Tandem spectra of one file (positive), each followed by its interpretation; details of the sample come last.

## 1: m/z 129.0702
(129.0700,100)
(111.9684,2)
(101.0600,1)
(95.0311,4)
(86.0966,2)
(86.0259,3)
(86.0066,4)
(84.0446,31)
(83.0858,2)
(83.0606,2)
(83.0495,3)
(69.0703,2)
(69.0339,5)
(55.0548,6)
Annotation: Best ion formula, uncertain: C10H9+. Retention 265 s.

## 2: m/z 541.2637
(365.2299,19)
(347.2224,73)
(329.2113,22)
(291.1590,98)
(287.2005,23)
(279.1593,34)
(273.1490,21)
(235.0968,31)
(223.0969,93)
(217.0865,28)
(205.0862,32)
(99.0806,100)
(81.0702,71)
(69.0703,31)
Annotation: Best ion formula, uncertain: C27H41O11+. Retention 265 s.
Annotated peaks: 347.2224 = C21H31O4+; 329.2113 = C21H29O3+; 291.1590 = C17H23O4+; 287.2005 = C19H27O2+; 279.1593 = C16H23O4+; 273.1490 = C17H21O3+; 235.0968 = C13H15O4+; 223.0969 = C12H15O4+; 217.0865 = C13H13O3+; 205.0862 = C12H13O3+; 99.0806 = C6H11O+; 81.0702 = C6H9+; 69.0703 = C5H9+

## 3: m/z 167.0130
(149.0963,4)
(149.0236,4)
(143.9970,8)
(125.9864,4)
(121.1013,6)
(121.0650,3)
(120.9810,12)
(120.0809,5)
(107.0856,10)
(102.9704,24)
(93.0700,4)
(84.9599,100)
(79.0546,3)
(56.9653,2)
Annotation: Reads as inorganic or metal-containing ion. Retention 266 s.

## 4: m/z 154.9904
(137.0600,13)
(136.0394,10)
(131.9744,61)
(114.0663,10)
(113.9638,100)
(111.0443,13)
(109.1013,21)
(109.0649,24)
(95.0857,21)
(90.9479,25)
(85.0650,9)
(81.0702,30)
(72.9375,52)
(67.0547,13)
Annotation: Likely iron adduct ion: FeC4H7N2O+. Retention 266 s.

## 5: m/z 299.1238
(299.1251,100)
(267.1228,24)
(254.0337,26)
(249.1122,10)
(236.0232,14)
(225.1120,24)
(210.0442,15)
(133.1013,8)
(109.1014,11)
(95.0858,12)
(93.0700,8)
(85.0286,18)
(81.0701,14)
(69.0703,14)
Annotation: Fragments with one fitting formula: 133.1013 C10H13+, 109.1014 C8H13+, 95.0858 C7H11+, 93.0700 C7H9+, 85.0286 C4H5O2+, 81.0701 C6H9+, 69.0703 C5H9+. Retention 267 s.

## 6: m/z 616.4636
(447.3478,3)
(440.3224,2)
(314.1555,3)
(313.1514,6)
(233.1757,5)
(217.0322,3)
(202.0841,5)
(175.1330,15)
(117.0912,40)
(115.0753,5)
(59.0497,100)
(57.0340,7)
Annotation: Likely PPG (10), CC(O)COC(C)COC(C)COC(C)COC(C)COC(C)COC(C)COC(C)COC(C)COC(C)CO (C30H62O11, [M+NH4]+). Retention 268 s.
Candidates for C30H62O11 [M+NH4]+, with the chance of each: PPG (10), CC(O)COC(C)COC(C)COC(C)COC(C)COC(C)COC(C)COC(C)COC(C)COC(C)CO (0.81); CC(O)COC(C)COC(C)COC(C)COC(C)COCC(C)OCC(C)OCC(C)OCC(C)OCC(C)O (0.06); not listed (0.13)
Annotated peaks: 233.1757 = C12H25O4+; 175.1330 = C9H19O3+; 117.0912 = C6H13O2+; 115.0753 = C6H11O2+; 59.0497 = C3H7O+; 57.0340 = C3H5O+

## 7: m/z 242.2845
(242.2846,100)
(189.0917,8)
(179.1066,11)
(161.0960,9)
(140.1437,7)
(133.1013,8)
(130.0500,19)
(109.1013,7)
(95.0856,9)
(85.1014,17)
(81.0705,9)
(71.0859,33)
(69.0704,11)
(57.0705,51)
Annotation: Composition C16H36N+; not identified further. This scan alone may not settle the call. Retention 269 s.

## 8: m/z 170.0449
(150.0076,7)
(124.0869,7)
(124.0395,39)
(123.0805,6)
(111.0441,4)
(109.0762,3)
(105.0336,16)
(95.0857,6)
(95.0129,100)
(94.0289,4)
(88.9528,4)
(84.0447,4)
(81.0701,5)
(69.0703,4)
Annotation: Likely N-(2-furoyl)glycine, O=C(O)CNC(=O)c1ccco1 or a close isomer (C7H7NO4, [M+H]+). Retention 270 s.
Candidates for C7H7NO4 [M+H]+, with the chance of each: N-(2-furoyl)glycine, O=C(O)CNC(=O)c1ccco1 (0.41); not listed (0.59)
Annotated peaks: 124.0395 = C6H6NO2+ (CH2O2 lost); 111.0441 = C6H7O2+ (CHNO2 lost); 95.0129 = C5H3O2+ (C2H5NO2 lost); 94.0289 = C5H4NO+ (C2H4O3 lost)

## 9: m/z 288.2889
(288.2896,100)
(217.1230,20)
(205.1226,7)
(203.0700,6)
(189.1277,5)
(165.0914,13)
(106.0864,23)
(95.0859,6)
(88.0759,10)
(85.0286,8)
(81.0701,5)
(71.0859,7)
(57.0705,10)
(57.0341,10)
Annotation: Best ion formula, uncertain: C17H38NO2+. This scan alone may not settle the call. Retention 270 s.

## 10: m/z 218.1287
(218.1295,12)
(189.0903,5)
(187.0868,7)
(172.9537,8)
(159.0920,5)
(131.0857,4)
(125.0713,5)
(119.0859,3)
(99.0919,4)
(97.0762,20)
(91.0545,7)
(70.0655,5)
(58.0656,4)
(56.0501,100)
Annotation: Likely Noramidopyrine, CNc1c(C)n(C)n(-c2ccccc2)c1=O (C12H15N3O, [M+H]+). Retention 271 s.
Candidates for C12H15N3O [M+H]+, with the chance of each: Noramidopyrine, CNc1c(C)n(C)n(-c2ccccc2)c1=O (0.88); not listed (0.12)
Annotated peaks: 218.1295 = C12H16N3O+ precursor; 187.0868 = C11H11N2O+ (CH5N lost); 159.0920 = C10H11N2+ (C2H5NO lost); 131.0857 = C10H11+ (C2H5N3O lost); 125.0713 = C6H9N2O+ (C6H7N lost); 97.0762 = C5H9N2+; 91.0545 = C7H7+; 70.0655 = C4H8N+; 56.0501 = C3H6N+

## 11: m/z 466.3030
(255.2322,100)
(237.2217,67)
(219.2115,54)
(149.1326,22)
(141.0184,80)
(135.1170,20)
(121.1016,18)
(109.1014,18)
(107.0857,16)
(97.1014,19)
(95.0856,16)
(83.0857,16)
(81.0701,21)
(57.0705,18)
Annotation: Ion C22H44NO9+, likely [M+NH4]+ of C22H40O9; structure open. Retention 271 s.
Annotated peaks: 255.2322 = C16H31O2+; 237.2217 = C16H29O+; 219.2115 = C16H27+; 149.1326 = C11H17+; 141.0184 = C6H5O4+; 135.1170 = C10H15+; 121.1016 = C9H13+; 109.1014 = C8H13+; 107.0857 = C8H11+; 97.1014 = C7H13+; 95.0856 = C7H11+; 83.0857 = C6H11+; 81.0701 = C6H9+; 57.0705 = C4H9+

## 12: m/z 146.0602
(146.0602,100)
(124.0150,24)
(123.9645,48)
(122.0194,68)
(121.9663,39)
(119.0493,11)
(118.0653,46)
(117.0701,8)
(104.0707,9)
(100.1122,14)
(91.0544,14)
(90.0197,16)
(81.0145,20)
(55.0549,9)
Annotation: Best ion formula, uncertain: C9H8NO+. Some main peaks are unassigned, so the spectrum may be mixed. Retention 271 s.

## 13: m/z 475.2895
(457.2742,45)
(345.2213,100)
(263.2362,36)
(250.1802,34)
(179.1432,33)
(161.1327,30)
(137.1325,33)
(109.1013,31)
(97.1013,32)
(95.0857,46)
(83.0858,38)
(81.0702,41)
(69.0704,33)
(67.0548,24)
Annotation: Best ion formula, uncertain: C24H43O9+. Another ion of the same compound would help confirm this. Retention 273 s.
Annotated peaks: 263.2362 = C18H31O+; 179.1432 = C12H19O+; 161.1327 = C12H17+; 137.1325 = C10H17+; 109.1013 = C8H13+; 97.1013 = C7H13+; 95.0857 = C7H11+; 83.0858 = C6H11+; 81.0702 = C6H9+; 69.0704 = C5H9+; 67.0548 = C5H7+

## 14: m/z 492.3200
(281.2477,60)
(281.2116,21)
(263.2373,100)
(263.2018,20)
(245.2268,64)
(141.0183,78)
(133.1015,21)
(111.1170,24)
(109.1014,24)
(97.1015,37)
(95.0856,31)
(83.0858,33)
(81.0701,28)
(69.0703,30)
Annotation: Fragments with one fitting formula: 133.1015 C10H13+, 111.1170 C8H15+, 109.1014 C8H13+, 97.1015 C7H13+, 95.0856 C7H11+, 83.0858 C6H11+, 81.0701 C6H9+, 69.0703 C5H9+. Retention 273 s.

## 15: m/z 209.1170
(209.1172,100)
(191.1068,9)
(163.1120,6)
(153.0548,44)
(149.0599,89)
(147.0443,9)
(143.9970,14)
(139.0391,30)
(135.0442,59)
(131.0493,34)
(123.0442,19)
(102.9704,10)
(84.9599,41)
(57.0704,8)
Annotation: Composition C12H17O3+; not identified further. This scan alone may not settle the call. Retention 274 s.
Annotated peaks: 209.1172 = C12H17O3+ precursor; 191.1068 = C12H15O2+ (H2O lost); 163.1120 = C11H15O+ (CH2O2 lost); 153.0548 = C8H9O3+ (C4H8 lost); 149.0599 = C9H9O2+ (C3H8O lost); 147.0443 = C9H7O2+ (C3H10O lost); 139.0391 = C7H7O3+ (C5H10 lost); 135.0442 = C8H7O2+ (C4H10O lost); 131.0493 = C9H7O+ (C3H10O2 lost); 123.0442 = C7H7O2+ (C5H10O lost); 57.0704 = C4H9+

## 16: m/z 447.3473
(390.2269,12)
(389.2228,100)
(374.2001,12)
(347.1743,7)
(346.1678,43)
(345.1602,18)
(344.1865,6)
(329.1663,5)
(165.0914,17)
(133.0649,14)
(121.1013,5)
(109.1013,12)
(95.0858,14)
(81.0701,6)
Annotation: Composition C28H47O4+; not identified further. This scan alone may not settle the call. Some main peaks are unassigned, so the spectrum may be mixed. Retention 274 s.

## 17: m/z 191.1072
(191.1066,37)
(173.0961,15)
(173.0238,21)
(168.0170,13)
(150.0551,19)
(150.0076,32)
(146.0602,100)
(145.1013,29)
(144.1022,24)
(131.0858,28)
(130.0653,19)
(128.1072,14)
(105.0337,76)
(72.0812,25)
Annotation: Composition C12H15O2+; not identified further. This scan alone may not settle the call. Some main peaks are unassigned, so the spectrum may be mixed. Retention 274 s.

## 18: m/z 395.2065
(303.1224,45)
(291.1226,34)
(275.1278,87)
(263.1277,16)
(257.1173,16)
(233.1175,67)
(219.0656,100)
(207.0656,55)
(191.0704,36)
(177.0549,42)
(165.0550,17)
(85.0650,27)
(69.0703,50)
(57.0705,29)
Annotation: Likely calcium adduct ion: CaC15H35N2O7+. Retention 277 s.

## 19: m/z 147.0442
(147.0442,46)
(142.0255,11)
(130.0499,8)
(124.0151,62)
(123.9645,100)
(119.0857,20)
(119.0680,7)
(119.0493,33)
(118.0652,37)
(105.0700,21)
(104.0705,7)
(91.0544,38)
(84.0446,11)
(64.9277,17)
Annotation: Composition C9H7O2+; not identified further. Some main peaks are unassigned, so the spectrum may be mixed. Retention 278 s.

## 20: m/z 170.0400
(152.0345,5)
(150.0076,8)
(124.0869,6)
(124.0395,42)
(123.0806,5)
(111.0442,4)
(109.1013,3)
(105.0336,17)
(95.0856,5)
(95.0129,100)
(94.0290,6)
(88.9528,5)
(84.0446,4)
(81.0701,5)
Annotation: Fragments with one fitting formula: 95.0129 C5H3O2+, 94.0290 C5H4NO+. Retention 280 s.

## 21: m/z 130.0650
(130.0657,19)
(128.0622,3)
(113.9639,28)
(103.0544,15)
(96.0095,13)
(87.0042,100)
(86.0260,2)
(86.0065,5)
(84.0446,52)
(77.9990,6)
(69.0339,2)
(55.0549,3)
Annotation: Neutral losses: HCN to 103.0544. Fragments with one fitting formula: 103.0544 C8H7+. Retention 280 s.

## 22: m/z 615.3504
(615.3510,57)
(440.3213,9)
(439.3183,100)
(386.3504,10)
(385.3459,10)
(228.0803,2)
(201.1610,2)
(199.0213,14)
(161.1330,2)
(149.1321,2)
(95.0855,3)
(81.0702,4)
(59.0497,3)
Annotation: [M+Na]+ of C33H52O9; a weak lead is C=C1CCC(O)CC1=CC=C1CCCC2(C)C1CCC2C(C)CCC(OC1OC(C(=O)O)C(O)C(O)C1O)C(C)(C)O or something close to it. Retention 283 s.
Candidates for C33H52O9 [M+Na]+, with the chance of each: C=C1CCC(O)CC1=CC=C1CCCC2(C)C1CCC2C(C)CCC(OC1OC(C(=O)O)C(O)C(O)C1O)C(C)(C)O (0.34); not listed (0.66)
Annotated peaks: 615.3510 = C33H52NaO9+ precursor; 439.3183 = C27H44NaO3+; 199.0213 = C6H8NaO6+; 81.0702 = C6H9+

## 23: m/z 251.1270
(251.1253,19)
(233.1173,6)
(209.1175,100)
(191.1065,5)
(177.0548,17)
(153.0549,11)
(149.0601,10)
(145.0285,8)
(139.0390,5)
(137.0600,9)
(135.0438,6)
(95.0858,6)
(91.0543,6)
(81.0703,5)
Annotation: Best ion formula, uncertain: C14H19O4+. Retention 284 s.
Annotated peaks: 251.1253 = C14H19O4+ precursor; 233.1173 = C14H17O3+ (H2O lost); 209.1175 = C12H17O3+ (C2H2O lost); 191.1065 = C12H15O2+ (C2H4O2 lost); 177.0548 = C10H9O3+ (C4H10O lost); 153.0549 = C8H9O3+ (C6H10O lost); 149.0601 = C9H9O2+; 139.0390 = C7H7O3+; 137.0600 = C8H9O2+; 135.0438 = C8H7O2+; 95.0858 = C7H11+; 91.0543 = C7H7+; 81.0703 = C6H9+

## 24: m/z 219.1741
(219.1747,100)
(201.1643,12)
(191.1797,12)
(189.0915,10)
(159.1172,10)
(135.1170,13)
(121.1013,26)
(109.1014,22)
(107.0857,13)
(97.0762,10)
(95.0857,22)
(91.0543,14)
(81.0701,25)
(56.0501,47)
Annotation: Composition C15H23O+; not identified further. Retention 285 s.
Annotated peaks: 219.1747 = C15H23O+ precursor; 201.1643 = C15H21+ (H2O lost); 191.1797 = C14H23+ (CO lost); 159.1172 = C12H15+ (C3H8O lost); 135.1170 = C10H15+ (C5H8O lost); 121.1013 = C9H13+ (C6H10O lost); 109.1014 = C8H13+; 107.0857 = C8H11+; 95.0857 = C7H11+; 91.0543 = C7H7+; 81.0701 = C6H9+

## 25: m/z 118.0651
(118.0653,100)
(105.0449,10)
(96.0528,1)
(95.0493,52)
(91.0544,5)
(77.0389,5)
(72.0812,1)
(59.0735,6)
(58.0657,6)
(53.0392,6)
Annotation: Best ion formula, uncertain: C8H8N+. Retention 289 s.

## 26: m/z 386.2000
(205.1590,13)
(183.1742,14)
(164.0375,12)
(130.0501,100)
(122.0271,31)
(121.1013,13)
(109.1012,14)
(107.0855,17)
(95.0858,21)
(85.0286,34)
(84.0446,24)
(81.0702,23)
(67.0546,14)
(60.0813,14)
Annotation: Ion C19H32NO5S+, likely [M+H]+ of C19H31NO5S; structure open. Retention 289 s.
Annotated peaks: 205.1590 = C14H21O+; 183.1742 = C12H23O+; 164.0375 = C5H10NO3S+; 130.0501 = C5H8NO3+; 122.0271 = C3H8NO2S+; 121.1013 = C9H13+; 109.1012 = C8H13+; 107.0855 = C8H11+; 95.0858 = C7H11+; 85.0286 = C4H5O2+; 84.0446 = C4H6NO+; 81.0702 = C6H9+; 67.0546 = C5H7+; 60.0813 = C3H10N+

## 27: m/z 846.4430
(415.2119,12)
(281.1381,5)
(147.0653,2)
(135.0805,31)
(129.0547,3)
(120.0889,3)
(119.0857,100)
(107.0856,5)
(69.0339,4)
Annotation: Fragments with one fitting formula: 135.0805 C9H11O+, 119.0857 C9H11+. Retention 290 s.

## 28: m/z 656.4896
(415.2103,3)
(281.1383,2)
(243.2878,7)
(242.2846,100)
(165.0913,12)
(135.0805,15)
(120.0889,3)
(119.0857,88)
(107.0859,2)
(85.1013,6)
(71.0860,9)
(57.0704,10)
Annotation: Tentative formulas, best first: C40H66NO6+, score 0.80. Under C40H66NO6+: fragment formulas: 242.2846 C16H36N+, 165.0913 C10H13O2+, 135.0805 C9H11O+, 119.0857 C9H11+, 85.1013 C6H13+, 71.0860 C5H11+, 57.0704 C4H9+. Retention 292 s.

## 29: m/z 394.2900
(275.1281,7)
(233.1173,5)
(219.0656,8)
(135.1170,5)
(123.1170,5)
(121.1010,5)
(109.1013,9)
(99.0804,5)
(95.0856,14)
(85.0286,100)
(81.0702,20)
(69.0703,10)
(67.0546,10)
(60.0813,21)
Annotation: Fragments with one fitting formula: 109.1013 C8H13+, 95.0856 C7H11+, 85.0286 C4H5O2+, 81.0702 C6H9+, 69.0703 C5H9+, 67.0546 C5H7+, 60.0813 C3H10N+. Retention 292 s.

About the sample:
Organism: Homo sapiens
Acquired on: Q Exactive
Study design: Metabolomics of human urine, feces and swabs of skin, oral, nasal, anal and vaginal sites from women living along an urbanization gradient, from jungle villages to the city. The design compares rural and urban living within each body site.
Method: C18 positive ESI, Q Exactive
Material: urine
Extract: methanol
Clinical group: healthy
Title: Amerindians UrbanizationGradient
Keywords: feces, urine, skin, urban
Accession: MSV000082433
